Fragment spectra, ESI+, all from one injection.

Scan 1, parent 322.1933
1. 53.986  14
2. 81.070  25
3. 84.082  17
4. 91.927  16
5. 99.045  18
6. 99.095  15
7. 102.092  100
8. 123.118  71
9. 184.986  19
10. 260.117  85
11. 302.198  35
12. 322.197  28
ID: Unknown. Eluted at 1.9 min.

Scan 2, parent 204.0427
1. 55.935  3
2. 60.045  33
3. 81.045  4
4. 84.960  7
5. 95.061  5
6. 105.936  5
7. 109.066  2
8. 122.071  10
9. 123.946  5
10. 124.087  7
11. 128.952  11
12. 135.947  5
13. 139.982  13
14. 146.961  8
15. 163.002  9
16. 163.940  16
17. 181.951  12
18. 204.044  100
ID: Reads as inorganic or metal-containing ion. This scan alone may not settle the call. (p = 0.78). Eluted at 1.9 min.

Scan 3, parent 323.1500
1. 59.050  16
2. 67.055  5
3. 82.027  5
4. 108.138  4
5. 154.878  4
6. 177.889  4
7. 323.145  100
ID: Tentative formulas, best first: C18H19N4O2+, score 0.47. Eluted at 4.5 min.

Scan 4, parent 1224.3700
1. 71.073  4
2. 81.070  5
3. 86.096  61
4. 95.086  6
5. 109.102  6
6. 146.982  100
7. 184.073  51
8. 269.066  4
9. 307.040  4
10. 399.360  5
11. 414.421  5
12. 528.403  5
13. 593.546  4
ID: No confident match or formula. Eluted at 6.2 min.

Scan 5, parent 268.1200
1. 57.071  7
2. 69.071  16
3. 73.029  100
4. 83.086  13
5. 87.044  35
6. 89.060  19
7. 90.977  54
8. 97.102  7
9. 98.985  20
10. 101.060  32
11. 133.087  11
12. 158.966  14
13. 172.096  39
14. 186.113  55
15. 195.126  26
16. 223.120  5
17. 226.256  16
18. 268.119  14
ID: No confident match or formula. Eluted at 6.3 min.

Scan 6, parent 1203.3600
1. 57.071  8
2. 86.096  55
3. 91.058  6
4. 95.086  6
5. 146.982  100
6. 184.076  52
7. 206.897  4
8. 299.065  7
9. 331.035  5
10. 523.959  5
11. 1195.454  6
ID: Unassigned. Eluted at 6.8 min.

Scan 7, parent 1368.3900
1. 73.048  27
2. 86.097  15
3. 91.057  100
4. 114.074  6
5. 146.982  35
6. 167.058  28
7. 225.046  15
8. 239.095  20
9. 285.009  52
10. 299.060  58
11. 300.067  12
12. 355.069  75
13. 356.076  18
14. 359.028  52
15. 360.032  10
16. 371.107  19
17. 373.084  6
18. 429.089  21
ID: Reads as siloxane background ion. (p = 0.95). Eluted at 7.0 min.

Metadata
MS platform: Q Exactive
Run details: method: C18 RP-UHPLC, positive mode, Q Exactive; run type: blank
Title: ONR HumanStudy
